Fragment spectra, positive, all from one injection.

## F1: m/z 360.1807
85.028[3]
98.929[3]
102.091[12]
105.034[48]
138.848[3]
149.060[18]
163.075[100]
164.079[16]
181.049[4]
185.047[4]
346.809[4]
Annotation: [M+NH4]+ of C20H22O5; best candidate, uncertain: Di(propylene glycol) dibenzoate, CC(COCC(C)OC(=O)c1ccccc1)OC(=O)c1ccccc1. Likely class: Benzene and substituted derivatives. Estimated probability 0.61. tR 78 s.
Structure candidates for C20H22O5 [M+NH4]+, most likely first: Di(propylene glycol) dibenzoate, CC(COCC(C)OC(=O)c1ccccc1)OC(=O)c1ccccc1 (0.61); 2-(2-benzoyloxypropoxy)propyl benzoate, CC(COC(=O)c1ccccc1)OCC(C)OC(=O)c1ccccc1 (0.14); 2-(1-benzoyloxypropan-2-yloxy)propyl benzoate, CC(COC(=O)c1ccccc1)OC(C)COC(=O)c1ccccc1 (0.06); 3-(3-benzoyloxypropoxy)propyl benzoate, O=C(OCCCOCCCOC(=O)c1ccccc1)c1ccccc1 (0.04); none of these (0.15)
Peak formulas, by exact mass: 163.075 = C10H11O2+; 149.060 = C9H9O2+; 105.034 = C7H5O+

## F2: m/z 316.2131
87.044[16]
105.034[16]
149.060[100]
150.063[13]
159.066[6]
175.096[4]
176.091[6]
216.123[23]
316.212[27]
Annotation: C16H30NO5+; most likely C16H29NO5 as [M+H]+. No structure assigned. A better scan would help confirm this. Estimated probability 0.75. tR 79 s.
Structure candidates for C16H29NO5 [M+H]+, most likely first: COC(=O)CCC(=O)OCCN1C(C)(C)CC(O)CC1(C)C (0.35); C=C(CC(=O)OC)OOCCN1C(C)(C)CC(O)CC1(C)C (0.04); none of these (0.61)
Peak formulas, by exact mass: 316.212 = C16H30NO5+ precursor; 216.123 = C10H18NO4+; 176.091 = C7H14NO4+; 159.066 = C7H11O4+; 149.060 = C9H9O2+; 105.034 = C7H5O+; 87.044 = C4H7O2+

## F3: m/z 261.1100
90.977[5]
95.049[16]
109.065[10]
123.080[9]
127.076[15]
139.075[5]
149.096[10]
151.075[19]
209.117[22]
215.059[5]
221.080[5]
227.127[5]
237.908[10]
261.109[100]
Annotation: Best ion formula, uncertain: C13H18NaO4+. A better scan would help confirm this. Estimated probability 0.83. tR 80 s.
Peak formulas, by exact mass: 261.109 = C13H18NaO4+ precursor; 209.117 = C12H17O3+ (CHNaO lost); 151.075 = C9H11O2+; 149.096 = C10H13O+; 139.075 = C8H11O2+; 127.076 = C7H11O2+; 123.080 = C8H11O+; 109.065 = C7H9O+; 95.049 = C6H7O+

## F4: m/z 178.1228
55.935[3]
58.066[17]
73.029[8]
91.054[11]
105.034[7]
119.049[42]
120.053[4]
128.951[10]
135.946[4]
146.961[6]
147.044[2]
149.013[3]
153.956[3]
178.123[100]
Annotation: C11H16NO+; most likely C11H16NO as [M]+. No structure assigned. Estimated probability 0.82. tR 80 s.
Structure candidates for C11H16NO [M]+, most likely first: trimethyl(phenacyl)azanium, C[N+](C)(C)CC(=O)c1ccccc1 (0.51); none of these (0.49)
Peak formulas, by exact mass: 178.123 = C11H16NO+ precursor; 119.049 = C8H7O+ (C3H9N lost); 105.034 = C7H5O+ (C4H11N lost); 91.054 = C7H7+ (C4H9NO lost); 58.066 = C3H8N+

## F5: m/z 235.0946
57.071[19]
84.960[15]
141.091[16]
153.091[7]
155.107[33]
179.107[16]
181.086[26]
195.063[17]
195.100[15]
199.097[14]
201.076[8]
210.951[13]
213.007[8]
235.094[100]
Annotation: Best ion formula, uncertain: C11H16NaO4+. A better scan would help confirm this. Estimated probability 0.74. tR 80 s.
Peak formulas, by exact mass: 235.094 = C11H16NaO4+ precursor; 199.097 = C10H15O4+ (CHNa lost); 195.063 = C8H12NaO4+ (C3H4 lost); 181.086 = C10H13O3+ (CH3NaO lost); 155.107 = C9H15O2+ (C2HNaO2 lost); 153.091 = C9H13O2+ (C2H3NaO2 lost); 141.091 = C8H13O2+ (C3H3NaO2 lost); 57.071 = C4H9+

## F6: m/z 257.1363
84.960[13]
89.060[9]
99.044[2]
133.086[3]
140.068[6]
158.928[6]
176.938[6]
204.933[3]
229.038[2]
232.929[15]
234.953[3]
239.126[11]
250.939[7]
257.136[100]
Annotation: Mass differences fit H2O to 239.126. Low-mass fragments fit 89.060 C4H9O2+. Commonly read as 89.060 (polyethylene glycol unit), though other structures fit. tR 81 s.

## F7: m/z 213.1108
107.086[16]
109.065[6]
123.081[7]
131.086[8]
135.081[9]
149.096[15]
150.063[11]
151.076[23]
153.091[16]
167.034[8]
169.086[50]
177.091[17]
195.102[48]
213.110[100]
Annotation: Candidate ion formulas, none certain: C11H17O4+ (score 0.84, explains 78%). Under C11H17O4+: main product ions: 195.102 C11H15O3+, 177.091 C11H13O2+, 169.086 C9H13O3+, 153.091 C9H13O2+, 151.076 C9H11O2+, 149.096 C10H13O+, 135.081 C9H11O+, 131.086 C10H11+, 123.081 C8H11O+, 109.065 C7H9O+, 107.086 C8H11+. Mass differences fit H2O to 195.102. tR 82 s.

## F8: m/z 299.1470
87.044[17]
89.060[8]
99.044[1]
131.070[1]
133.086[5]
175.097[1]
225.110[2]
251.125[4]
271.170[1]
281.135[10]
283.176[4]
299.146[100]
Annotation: C13H24NaO6+; most likely C13H24O6 as [M+Na]+. No structure assigned. A better scan would help confirm this. Estimated probability 0.85. tR 83 s.
Peak formulas, by exact mass: 299.146 = C13H24NaO6+ precursor; 281.135 = C13H22NaO5+ (H2O lost); 251.125 = C12H20NaO4+ (CH4O2 lost); 225.110 = C10H18NaO4+ (C3H6O2 lost); 175.097 = C8H15O4+; 133.086 = C6H13O3+; 131.070 = C6H11O3+; 99.044 = C5H7O2+; 89.060 = C4H9O2+; 87.044 = C4H7O2+

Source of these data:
Species: Homo sapiens
Mass spectrometer: Q Exactive
Material: arm skin swab
Method: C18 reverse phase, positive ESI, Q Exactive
Time: day 3
Extract: ethanol-water (9:1)
MassIVE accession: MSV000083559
